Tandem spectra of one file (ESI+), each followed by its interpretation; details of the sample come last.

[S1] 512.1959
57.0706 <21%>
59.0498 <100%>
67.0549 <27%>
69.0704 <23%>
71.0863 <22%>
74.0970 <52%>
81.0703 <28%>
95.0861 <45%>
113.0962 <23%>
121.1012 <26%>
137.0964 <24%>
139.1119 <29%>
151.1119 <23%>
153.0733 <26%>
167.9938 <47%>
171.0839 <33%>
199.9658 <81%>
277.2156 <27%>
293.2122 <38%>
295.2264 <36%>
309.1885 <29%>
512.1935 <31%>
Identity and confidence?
By mass alone: 151.1119 C10H15O+, 139.1119 C9H15O+, 137.0964 C9H13O+, 121.1012 C9H13+, 113.0962 C7H13O+, 95.0861 C7H11+, 81.0703 C6H9+, 74.0970 C4H12N+, 69.0704 C5H9+, 67.0549 C5H7+. No formula scored well. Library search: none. Retention time: 10.4 min.

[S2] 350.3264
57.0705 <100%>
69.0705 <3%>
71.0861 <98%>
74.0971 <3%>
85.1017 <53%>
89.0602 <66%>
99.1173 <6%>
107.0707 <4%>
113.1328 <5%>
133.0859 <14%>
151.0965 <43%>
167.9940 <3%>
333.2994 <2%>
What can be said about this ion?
Tentatively 2-[2-(2-tridecoxyethoxy)ethoxy]ethanol, CCCCCCCCCCCCCOCCOCCOCCO or a related isomer (C19H40O4, [M+NH4]+). Class: Organooxygen compounds. Retention time: 10.5 min.
Peak assignments: 57.0705 = C4H9+; 71.0861 = C5H11+; 85.1017 = C6H13+; 99.1173 = C7H15+; 113.1328 = C8H17+; 151.0965 = C6H15O4+
Candidates for C19H40O4 [M+NH4]+, with the chance of each: 57% 2-[2-(2-tridecoxyethoxy)ethoxy]ethanol, CCCCCCCCCCCCCOCCOCCOCCO; 7% 2-[2-[2-(11-methyldodecoxy)ethoxy]ethoxy]ethanol, CC(C)CCCCCCCCCCOCCOCCOCCO; 36% other

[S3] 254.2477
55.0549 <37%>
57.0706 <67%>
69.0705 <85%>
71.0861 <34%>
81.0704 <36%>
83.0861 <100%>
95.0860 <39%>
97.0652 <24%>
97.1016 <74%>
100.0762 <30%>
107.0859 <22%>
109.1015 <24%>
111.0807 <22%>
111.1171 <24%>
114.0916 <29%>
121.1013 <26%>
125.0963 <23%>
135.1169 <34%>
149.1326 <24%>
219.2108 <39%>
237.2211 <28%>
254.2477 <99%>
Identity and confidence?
Ion C16H32NO+, likely [M+H]+ of C16H31NO; structure open. Class: Fatty Acyls. Retention time: 10.4 min.
Peak assignments: 55.0549 = C4H7+; 57.0706 = C4H9+; 69.0705 = C5H9+; 71.0861 = C5H11+; 81.0704 = C6H9+; 83.0861 = C6H11+; 95.0860 = C7H11+; 97.0652 = C6H9O+; 97.1016 = C7H13+; 100.0762 = C5H10NO+; 107.0859 = C8H11+; 109.1015 = C8H13+; 111.0807 = C7H11O+; 111.1171 = C8H15+; 114.0916 = C6H12NO+; 121.1013 = C9H13+; 125.0963 = C8H13O+; 135.1169 = C10H15+; 219.2108 = C16H27+ (loss of H2O + NH3); 237.2211 = C16H29O+ (loss of NH3); 254.2477 = precursor

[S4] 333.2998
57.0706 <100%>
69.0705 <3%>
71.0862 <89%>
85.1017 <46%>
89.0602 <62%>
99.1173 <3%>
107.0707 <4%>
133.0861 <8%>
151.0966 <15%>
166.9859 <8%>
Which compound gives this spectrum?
Tentatively 2-[2-(2-tridecoxyethoxy)ethoxy]ethanol, CCCCCCCCCCCCCOCCOCCOCCO or a related isomer (C19H40O4, [M+H]+). Class: Organooxygen compounds. Retention time: 10.4 min.
Peak assignments: 57.0706 = C4H9+; 71.0862 = C5H11+; 85.1017 = C6H13+; 151.0966 = C6H15O4+
Candidates for C19H40O4 [M+H]+, with the chance of each: 64% 2-[2-(2-tridecoxyethoxy)ethoxy]ethanol, CCCCCCCCCCCCCOCCOCCOCCO; 4% 2-[2-[2-(11-methyldodecoxy)ethoxy]ethoxy]ethanol, CC(C)CCCCCCCCCCOCCOCCOCCO; 32% other

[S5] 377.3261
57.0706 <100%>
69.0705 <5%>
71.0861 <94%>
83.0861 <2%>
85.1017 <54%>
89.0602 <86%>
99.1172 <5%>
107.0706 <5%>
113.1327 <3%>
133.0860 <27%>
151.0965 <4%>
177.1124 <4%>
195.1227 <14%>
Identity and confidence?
Tentatively 2-[2-[2-(2-tridecoxyethoxy)ethoxy]ethoxy]ethanol, CCCCCCCCCCCCCOCCOCCOCCOCCO or a related isomer (C21H44O5, [M+H]+). Class: Organooxygen compounds. Retention time: 10.4 min.
Peak assignments: 57.0706 = C4H9+; 69.0705 = C5H9+; 71.0861 = C5H11+; 85.1017 = C6H13+; 99.1172 = C7H15+; 107.0706 = C4H11O3+; 195.1227 = C8H19O5+
Candidates for C21H44O5 [M+H]+, with the chance of each: 58% 2-[2-[2-(2-tridecoxyethoxy)ethoxy]ethoxy]ethanol, CCCCCCCCCCCCCOCCOCCOCCOCCO; 42% other

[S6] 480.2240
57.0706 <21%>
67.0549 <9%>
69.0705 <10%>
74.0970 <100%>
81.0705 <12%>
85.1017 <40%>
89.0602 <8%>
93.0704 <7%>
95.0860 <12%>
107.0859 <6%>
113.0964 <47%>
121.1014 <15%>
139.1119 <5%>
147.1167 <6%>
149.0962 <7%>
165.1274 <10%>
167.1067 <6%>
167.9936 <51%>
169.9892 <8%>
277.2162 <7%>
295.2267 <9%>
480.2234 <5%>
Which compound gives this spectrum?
By mass alone: 165.1274 C11H17O+, 149.0962 C10H13O+, 139.1119 C9H15O+, 121.1014 C9H13+, 113.0964 C7H13O+, 107.0859 C8H11+, 95.0860 C7H11+, 93.0704 C7H9+, 89.0602 C4H9O2+, 85.1017 C6H13+, 81.0705 C6H9+, 74.0970 C4H12N+, 69.0705 C5H9+, 67.0549 C5H7+. Tentative formulas, best first: C24H34NO9+ (score 0.15, explains 84%). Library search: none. Retention time: 10.4 min.

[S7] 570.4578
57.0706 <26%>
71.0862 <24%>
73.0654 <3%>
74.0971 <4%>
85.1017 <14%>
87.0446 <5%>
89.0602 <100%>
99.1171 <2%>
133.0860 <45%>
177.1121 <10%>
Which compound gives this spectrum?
Tentatively CCCCCCCCCCCCCOCCOCCOCCOCCOCCOCCOCCOCCO or a related isomer (C29H60O9, [M+NH4]+). Class: Organooxygen compounds. Retention time: 10.6 min.
Peak assignments: 57.0706 = C4H9+; 71.0862 = C5H11+; 85.1017 = C6H13+; 87.0446 = C4H7O2+; 89.0602 = C4H9O2+; 133.0860 = C6H13O3+; 177.1121 = C8H17O4+
Candidates for C29H60O9 [M+NH4]+, with the chance of each: 41% CCCCCCCCCCCCCOCCOCCOCCOCCOCCOCCOCCOCCO; 10% CC(C)CCCCCCCCCCOCCOCCOCCOCCOCCOCCOCCOCCO; 49% other

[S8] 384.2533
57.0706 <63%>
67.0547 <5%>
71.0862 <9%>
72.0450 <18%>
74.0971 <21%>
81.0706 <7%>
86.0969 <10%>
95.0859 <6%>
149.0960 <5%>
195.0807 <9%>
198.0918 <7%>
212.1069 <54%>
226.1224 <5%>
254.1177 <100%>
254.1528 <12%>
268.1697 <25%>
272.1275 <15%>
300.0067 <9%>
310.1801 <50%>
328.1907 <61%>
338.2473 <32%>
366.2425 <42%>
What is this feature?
Ion C24H34NO3+, likely [M+H]+ of C24H33NO3; structure open. Retention time: 10.4 min.
Peak assignments: 57.0706 = C4H9+; 67.0547 = C5H7+; 71.0862 = C5H11+; 72.0450 = C3H6NO+; 74.0971 = C4H12N+; 81.0706 = C6H9+; 86.0969 = C5H12N+; 95.0859 = C7H11+; 149.0960 = C10H13O+; 195.0807 = C14H11O+; 198.0918 = C13H12NO+; 212.1069 = C14H14NO+; 226.1224 = C15H16NO+; 254.1177 = C16H16NO2+; 268.1697 = C18H22NO+; 310.1801 = C20H24NO2+ (loss of C4H10O); 328.1907 = C20H26NO3+ (loss of C4H8)

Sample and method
Acquired on: Q Exactive HF
Study design: Exo-metabolomics of culture supernatant from iron oxidizing bacteria, compared with medium blanks. Supernatants were solid phase extracted and analysed by untargeted LC-MS/MS.
Preparation in this study: Culture supernatant extracted by solid phase extraction (PPL); untargeted LC-MS/MS on Q Exactive HF.
Sample: extract: solid phase extraction (PPL); material: culture supernatant
Project: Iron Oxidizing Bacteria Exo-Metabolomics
Tags: Non-targeted Metabolomics, Iron Oxidizing Bacteria, Exo-Metabolome
Accession: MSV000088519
